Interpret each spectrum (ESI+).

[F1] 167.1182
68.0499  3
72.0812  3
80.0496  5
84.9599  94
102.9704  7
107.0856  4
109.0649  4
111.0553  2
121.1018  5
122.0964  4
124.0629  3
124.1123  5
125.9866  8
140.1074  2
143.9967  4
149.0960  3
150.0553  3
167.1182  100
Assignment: The ion is C9H15N2O+. tR 2.9 min.

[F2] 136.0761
67.0545  15 "C5H7+ (C3H3NO lost)"
82.0289  23 "C4H4NO+ (C4H6 lost)"
82.0654  29 "C5H8N+ (C3H2O lost)"
84.0811  32
93.0701  30 "C7H9+ (HNCO lost)"
95.0685  11
95.0860  50
95.0911  11
96.0446  78 "C5H6NO+ (C3H4 lost)"
96.0810  68
97.0648  11 "C6H9O+ (C2HN lost)"
109.0648  12 "C7H9O+ (HCN lost)"
109.0842  11
110.0604  77 "C6H8NO+ (C2H2 lost)"
110.0967  100
120.0807  13
121.0655  15
123.0683  35 "C7H9NO+•"
Assignment: Ion formula probably C8H10NO+. Confidence 0.55. tR 2.9 min.

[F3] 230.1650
70.0655  19 "C4H8N+"
109.0650  9
111.0806  4
123.0810  6
137.0712  4
139.1109  8
155.0707  5
158.0970  4 "C11H12N+ (C3H8N2 lost)"
161.1073  10 "C10H13N2+ (C4H7N lost)"
163.1232  5 "C10H15N2+ (C4H5N lost)"
174.1032  8 "C10H12N3+ (C4H8 lost)"
185.0712  5
189.1031  4
202.0984  4
203.1191  4
213.1030  6
213.1395  5 "C14H17N2+ (NH3 lost)"
230.1664  100 "precursor"
Assignment: Ion C14H20N3+, likely [M+H]+ of C14H19N3; structure open. This scan alone may not settle the call. Confidence 0.74. tR 2.9 min.

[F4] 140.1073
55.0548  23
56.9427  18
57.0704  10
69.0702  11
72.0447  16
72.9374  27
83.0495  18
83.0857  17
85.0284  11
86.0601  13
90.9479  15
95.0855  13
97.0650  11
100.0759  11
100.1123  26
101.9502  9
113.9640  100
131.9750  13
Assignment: Ion formula probably C8H14NO+. Some main peaks are unassigned, so the spectrum may be mixed. tR 2.9 min.

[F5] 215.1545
70.0655  3 "C4H8N+"
72.0811  2 "C4H10N+"
84.0809  2 "C5H10N+"
86.0966  4 "C5H12N+"
88.1119  1 "C5H14N+"
91.0544  1 "C7H7+"
97.0649  3
100.0757  2
105.0700  3 "C8H9+"
123.0810  4
128.1070  1
137.0961  1
168.1026  2
184.1127  5 "C13H14N+ (CH5N lost)"
196.1340  1
198.0911  2
198.1280  3 "C14H16N+ (NH3 lost)"
215.1545  100 "precursor"
Assignment: Ion C14H19N2+, likely [M+H]+ of C14H18N2; structure open. Confidence 0.75. tR 2.9 min.

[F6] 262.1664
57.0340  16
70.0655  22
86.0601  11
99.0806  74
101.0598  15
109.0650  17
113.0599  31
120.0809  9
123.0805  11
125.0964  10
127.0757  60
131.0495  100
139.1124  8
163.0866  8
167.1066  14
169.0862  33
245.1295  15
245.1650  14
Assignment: Low-mass fragments fit 163.0866 C9H11N2O+, 139.1124 C9H15O+, 127.0757 C7H11O2+, 125.0964 C8H13O+, 113.0599 C6H9O2+, 101.0598 C5H9O2+, 99.0806 C6H11O+, 86.0601 C4H8NO+, 70.0655 C4H8N+, 57.0340 C3H5O+. tR 2.9 min.

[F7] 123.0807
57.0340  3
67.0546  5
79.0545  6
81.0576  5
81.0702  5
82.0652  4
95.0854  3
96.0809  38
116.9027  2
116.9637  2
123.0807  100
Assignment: Ion C8H11O+, likely [M+H]+ of C8H10O; structure open. tR 2.9 min.

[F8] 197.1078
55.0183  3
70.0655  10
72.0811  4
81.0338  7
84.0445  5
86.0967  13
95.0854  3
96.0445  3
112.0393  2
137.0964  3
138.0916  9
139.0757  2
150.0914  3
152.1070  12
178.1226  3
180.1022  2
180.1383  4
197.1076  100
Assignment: Ion formula probably C13H13N2+. Another ion of the same compound would help confirm this. tR 2.9 min.

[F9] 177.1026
80.0497  37 "C5H6N+ (C5H7NO lost)"
84.0809  33 "C5H10N+ (C5H3NO lost)"
91.0542  24 "C7H7+ (C3H6N2O lost)"
96.0810  25 "C6H10N+ (C4H3NO lost)"
109.0762  62 "C6H9N2+ (C4H4O lost)"
112.0755  41 "C6H10NO+ (C4H3N lost)"
120.0811  71 "C8H10N+ (C2H3NO lost)"
123.0557  77 "C6H7N2O+ (C4H6 lost)"
134.0604  24 "C8H8NO+ (C2H5N lost)"
134.0968  100 "C9H12N+ (HNCO lost)"
136.1120  29
137.0715  63 "C7H9N2O+ (C3H4 lost)"
137.0962  47 "C9H13O+ (CN2 lost)"
137.1075  35
138.0915  36 "C8H12NO+ (C2HN lost)"
148.0759  48 "C9H10NO+ (CH3N lost)"
152.1071  28
162.0915  93
Assignment: Ion formula probably C10H13N2O+. Confidence 0.67. tR 2.9 min.
Structure candidates for C10H14N2O2 [M+H-H2O]+, most likely first: O=C1C2CCCN2C(=O)C2CCCN12: 0.14; other: 0.86

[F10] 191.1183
70.0655  17 "C4H8N+"
94.0650  18 "C6H8N+ (C5H7NO lost)"
112.0759  20 "C6H10NO+ (C5H5N lost)"
134.0964  26 "C9H12N+ (C2H3NO lost)"
135.0807  16 "C9H11O+ (C2H4N2 lost)"
137.1080  27 "C8H13N2+ (C3H2O lost)"
148.1128  27 "C10H14N+ (HNCO lost)"
149.1070  45 "C9H13N2+ (C2H2O lost)"
150.0913  26 "C9H12NO+ (C2H3N lost)"
150.1281  28
151.1114  17 "C10H15O+ (CN2 lost)"
151.1236  19
163.1119  94
165.1027  18 "C9H13N2O+ (C2H2 lost)"
165.1391  59
174.0915  31 "C11H12NO+ (NH3 lost)"
176.1076  38
176.1437  100
Assignment: Ion formula probably C11H15N2O+. Confidence 0.88. tR 2.9 min.

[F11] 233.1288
70.0655  28 "C4H8N+"
84.0809  19 "C5H10N+"
96.0808  15 "C6H10N+"
97.0651  14 "C6H9O+"
105.0701  100 "C8H9+"
114.0552  16 "C5H8NO2+"
120.0813  17 "C8H10N+"
122.0968  83 "C8H12N+"
134.0968  14 "C9H12N+ (C4H5NO2 lost)"
162.0918  19 "C10H12NO+ (C3H5NO lost)"
176.1073  19 "C11H14NO+ (C2H3NO lost)"
179.1176  53 "C10H15N2O+ (C3H2O lost)"
189.1025  17 "C11H13N2O+ (C2H4O lost)"
190.1234  21 "C12H16NO+ (HNCO lost)"
193.1345  20
217.1351  20
218.1178  28
218.1551  28
Assignment: Ion formula probably C13H17N2O2+. Confidence 0.72. tR 2.9 min.

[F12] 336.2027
59.0496  12 "C3H7O+"
70.0655  16
86.0964  10
95.0856  14 "C7H11+"
97.0650  74 "C6H9O+"
99.0442  21 "C5H7O2+"
101.0599  65 "C5H9O2+"
109.0648  25 "C7H9O+"
111.0444  13 "C6H7O2+"
115.0756  100 "C6H11O2+"
120.0810  7
123.0807  85 "C8H11O+"
125.0600  26 "C7H9O2+"
137.0966  8 "C9H13O+"
141.0914  7 "C8H13O2+"
143.0709  7 "C7H11O3+"
145.0501  7 "C6H9O4+"
169.0858  20 "C9H13O3+"
Assignment: Ion C15H30NO7+, likely [M+NH4]+ of C15H26O7; structure open. Confidence 0.87. tR 3.0 min.

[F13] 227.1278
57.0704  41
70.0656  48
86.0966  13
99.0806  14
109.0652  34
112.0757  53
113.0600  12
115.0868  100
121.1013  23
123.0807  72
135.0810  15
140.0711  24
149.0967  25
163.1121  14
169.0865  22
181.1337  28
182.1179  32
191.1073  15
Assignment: Neutral losses: 2 H2O to 191.1073, CH2O2 + H2O to 163.1121. Low-mass fragments fit 169.0865 C9H13O3+, 163.1121 C11H15O+, 149.0967 C10H13O+, 135.0810 C9H11O+, 123.0807 C8H11O+, 121.1013 C9H13+, 113.0600 C6H9O2+, 109.0652 C7H9O+, 99.0806 C6H11O+, 86.0966 C5H12N+, 70.0656 C4H8N+, 57.0704 C4H9+. tR 3.0 min.

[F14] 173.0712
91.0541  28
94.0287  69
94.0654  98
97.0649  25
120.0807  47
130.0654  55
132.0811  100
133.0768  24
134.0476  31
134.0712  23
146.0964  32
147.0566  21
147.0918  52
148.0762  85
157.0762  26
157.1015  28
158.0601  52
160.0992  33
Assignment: Neutral losses: HNCO to 130.0654. Low-mass fragments fit 158.0601 C10H8NO+, 157.0762 C10H9N2+, 133.0768 C8H9N2+, 130.0654 C9H8N+, 97.0649 C6H9O+, 94.0654 C6H8N+, 94.0287 C5H4NO+, 91.0541 C7H7+. tR 3.0 min.

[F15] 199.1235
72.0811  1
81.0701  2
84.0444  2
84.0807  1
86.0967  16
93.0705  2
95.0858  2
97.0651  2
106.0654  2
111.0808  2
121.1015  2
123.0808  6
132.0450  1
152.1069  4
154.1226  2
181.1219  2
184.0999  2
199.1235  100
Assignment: Ion formula probably C13H15N2+. tR 3.0 min.

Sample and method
Sample origin: Homo sapiens
Acquired on: Q Exactive
Study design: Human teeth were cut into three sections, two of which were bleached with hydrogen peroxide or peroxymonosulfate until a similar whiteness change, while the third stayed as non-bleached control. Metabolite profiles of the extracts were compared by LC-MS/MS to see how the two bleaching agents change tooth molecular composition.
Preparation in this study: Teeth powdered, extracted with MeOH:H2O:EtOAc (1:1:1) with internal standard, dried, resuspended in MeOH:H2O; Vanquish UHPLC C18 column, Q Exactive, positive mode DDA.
Treatment: hydrogen peroxide bleaching
Method: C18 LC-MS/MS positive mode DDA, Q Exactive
Material: tooth crown (enamel and dentin)
Dataset: phase 3 300 human teeth samples
MassIVE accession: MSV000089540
